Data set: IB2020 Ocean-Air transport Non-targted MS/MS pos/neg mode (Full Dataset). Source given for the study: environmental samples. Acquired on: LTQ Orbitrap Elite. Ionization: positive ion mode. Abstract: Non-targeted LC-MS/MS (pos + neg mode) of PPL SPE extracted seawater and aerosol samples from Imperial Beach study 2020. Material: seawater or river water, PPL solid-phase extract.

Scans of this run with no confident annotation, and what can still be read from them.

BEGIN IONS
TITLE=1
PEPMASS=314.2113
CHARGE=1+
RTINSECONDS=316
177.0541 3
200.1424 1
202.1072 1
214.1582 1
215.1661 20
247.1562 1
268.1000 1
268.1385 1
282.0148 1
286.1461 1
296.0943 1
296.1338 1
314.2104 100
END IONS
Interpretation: Ion formula probably C20H28NO2+. Estimated probability 0.64.
Annotated peaks: 200.1424 C14H18N+; 215.1661 C15H21N+•; 314.2104 C20H28NO2+ (precursor)

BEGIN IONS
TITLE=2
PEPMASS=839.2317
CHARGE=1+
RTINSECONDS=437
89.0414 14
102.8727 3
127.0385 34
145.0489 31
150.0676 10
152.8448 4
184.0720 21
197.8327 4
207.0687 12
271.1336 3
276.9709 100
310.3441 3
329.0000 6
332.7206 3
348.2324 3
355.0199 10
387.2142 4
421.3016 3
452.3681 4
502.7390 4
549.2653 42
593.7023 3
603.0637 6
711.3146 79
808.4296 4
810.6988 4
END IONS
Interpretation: Small ions: 145.0489 C6H9O4+, 127.0385 C6H7O3+.

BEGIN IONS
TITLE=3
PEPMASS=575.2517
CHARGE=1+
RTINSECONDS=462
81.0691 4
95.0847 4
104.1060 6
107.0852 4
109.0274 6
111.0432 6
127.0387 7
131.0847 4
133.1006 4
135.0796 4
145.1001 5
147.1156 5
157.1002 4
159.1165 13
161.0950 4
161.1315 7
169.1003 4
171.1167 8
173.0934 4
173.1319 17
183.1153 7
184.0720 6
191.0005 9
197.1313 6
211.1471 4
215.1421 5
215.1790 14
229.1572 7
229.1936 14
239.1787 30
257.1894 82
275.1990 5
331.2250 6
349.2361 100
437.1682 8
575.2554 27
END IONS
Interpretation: Tentative formulas, best first: C27H43O11S+, score 0.36. Small ions: 173.1319 C13H17+, 171.1167 C13H15+, 161.1315 C12H17+, 159.1165 C12H15+, 127.0387 C6H7O3+, 111.0432 C6H7O2+.

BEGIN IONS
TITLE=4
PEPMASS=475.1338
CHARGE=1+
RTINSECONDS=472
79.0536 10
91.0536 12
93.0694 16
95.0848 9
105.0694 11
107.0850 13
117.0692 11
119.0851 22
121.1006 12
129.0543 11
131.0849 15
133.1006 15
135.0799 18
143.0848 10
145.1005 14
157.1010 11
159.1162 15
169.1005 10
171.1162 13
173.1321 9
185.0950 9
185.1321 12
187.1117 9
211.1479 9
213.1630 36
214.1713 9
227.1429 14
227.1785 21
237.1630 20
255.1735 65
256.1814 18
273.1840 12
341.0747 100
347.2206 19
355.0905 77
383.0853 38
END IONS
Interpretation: Small ions: 173.1321 C13H17+, 171.1162 C13H15+, 169.1005 C13H13+, 159.1162 C12H15+, 157.1010 C12H13+, 145.1005 C11H13+, 143.0848 C11H11+, 135.0799 C9H11O+, 133.1006 C10H13+, 131.0849 C10H11+, 129.0543 C6H9O3+, 121.1006 C9H13+, 119.0851 C9H11+, 117.0692 C9H9+, 107.0850 C8H11+, 105.0694 C8H9+, 95.0848 C7H11+, 93.0694 C7H9+, 91.0536 C7H7+, 79.0536 C6H7+.

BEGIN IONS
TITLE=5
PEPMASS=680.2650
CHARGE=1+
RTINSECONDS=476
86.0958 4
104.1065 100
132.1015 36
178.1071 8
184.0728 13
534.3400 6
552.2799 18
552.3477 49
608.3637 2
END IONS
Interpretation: Small ions: 132.1015 C6H14NO2+, 104.1065 C5H14NO+. Commonly read as 104.1065 (choline), though other structures fit.

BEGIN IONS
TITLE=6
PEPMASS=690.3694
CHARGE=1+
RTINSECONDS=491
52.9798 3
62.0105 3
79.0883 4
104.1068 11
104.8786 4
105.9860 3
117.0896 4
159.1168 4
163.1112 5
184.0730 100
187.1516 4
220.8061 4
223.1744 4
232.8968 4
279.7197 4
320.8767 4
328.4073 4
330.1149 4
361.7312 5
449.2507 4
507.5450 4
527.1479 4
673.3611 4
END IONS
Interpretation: Small ions: 163.1112 C11H15O+, 104.1068 C5H14NO+.

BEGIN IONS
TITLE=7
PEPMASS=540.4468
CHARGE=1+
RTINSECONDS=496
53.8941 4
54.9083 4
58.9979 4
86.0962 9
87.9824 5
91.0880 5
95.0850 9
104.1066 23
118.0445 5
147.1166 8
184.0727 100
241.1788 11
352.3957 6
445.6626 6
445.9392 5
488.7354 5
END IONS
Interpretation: Small ions: 147.1166 C11H15+, 104.1066 C5H14NO+, 95.0850 C7H11+, 86.0962 C5H12N+. Commonly read as 104.1066 (choline), though other structures fit.

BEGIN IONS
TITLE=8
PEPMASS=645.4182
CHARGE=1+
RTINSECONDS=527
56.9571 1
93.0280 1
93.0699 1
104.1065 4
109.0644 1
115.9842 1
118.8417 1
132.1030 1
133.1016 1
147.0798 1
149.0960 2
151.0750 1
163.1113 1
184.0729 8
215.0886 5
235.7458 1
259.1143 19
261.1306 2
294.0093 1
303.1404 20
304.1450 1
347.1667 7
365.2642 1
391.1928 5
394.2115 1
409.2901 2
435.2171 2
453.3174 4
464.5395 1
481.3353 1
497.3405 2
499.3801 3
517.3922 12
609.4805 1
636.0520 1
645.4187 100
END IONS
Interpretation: Small ions: 163.1113 C11H15O+, 149.0960 C10H13O+, 104.1065 C5H14NO+, 93.0699 C7H9+. Commonly read as 104.1065 (choline), though other structures fit.

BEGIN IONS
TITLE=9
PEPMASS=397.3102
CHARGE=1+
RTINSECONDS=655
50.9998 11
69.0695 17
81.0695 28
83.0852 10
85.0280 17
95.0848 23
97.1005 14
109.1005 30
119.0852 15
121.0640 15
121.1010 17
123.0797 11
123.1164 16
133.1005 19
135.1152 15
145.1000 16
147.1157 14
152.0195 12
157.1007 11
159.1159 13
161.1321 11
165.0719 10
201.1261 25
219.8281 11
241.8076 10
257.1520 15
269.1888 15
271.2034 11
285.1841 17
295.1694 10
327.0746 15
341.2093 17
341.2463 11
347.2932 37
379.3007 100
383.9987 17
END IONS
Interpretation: Ion formula probably C27H41O2+. Estimated probability 0.61.
Annotated peaks: 69.0695 C5H9+; 81.0695 C6H9+; 83.0852 C6H11+; 85.0280 C4H5O2+; 95.0848 C7H11+; 97.1005 C7H13+; 109.1005 C8H13+; 119.0852 C9H11+; 121.0640 C8H9O+; 121.1010 C9H13+; 123.0797 C8H11O+; 123.1164 C9H15+; 133.1005 C10H13+; 145.1000 C11H13+; 147.1157 C11H15+; 157.1007 C12H13+; 159.1159 C12H15+; 161.1321 C12H17+; 201.1261 C14H17O+; 257.1520 C17H21O2+; 269.1888 C19H25O+; 285.1841 C19H25O2+; 341.2463 C23H33O2+ (loss of C4H8); 347.2932 C23H39O2+ (loss of C4H2)

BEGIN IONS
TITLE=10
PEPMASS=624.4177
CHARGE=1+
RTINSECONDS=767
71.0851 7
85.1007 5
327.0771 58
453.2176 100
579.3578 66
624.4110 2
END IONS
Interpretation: Tentative formulas, best first: C38H59NO4P+, score 0.10. Losses from the precursor: C2H7N to 579.3578. Small ions: 85.1007 C6H13+, 71.0851 C5H11+.

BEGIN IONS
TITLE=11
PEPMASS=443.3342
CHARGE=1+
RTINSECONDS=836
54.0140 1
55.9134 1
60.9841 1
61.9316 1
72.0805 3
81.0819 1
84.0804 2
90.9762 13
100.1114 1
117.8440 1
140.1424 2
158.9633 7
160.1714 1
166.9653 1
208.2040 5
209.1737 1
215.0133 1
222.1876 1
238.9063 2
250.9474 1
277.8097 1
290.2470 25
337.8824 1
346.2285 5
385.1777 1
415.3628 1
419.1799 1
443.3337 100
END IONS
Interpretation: Small ions: 140.1424 C9H18N+, 100.1114 C6H14N+, 84.0804 C5H10N+, 72.0805 C4H10N+.
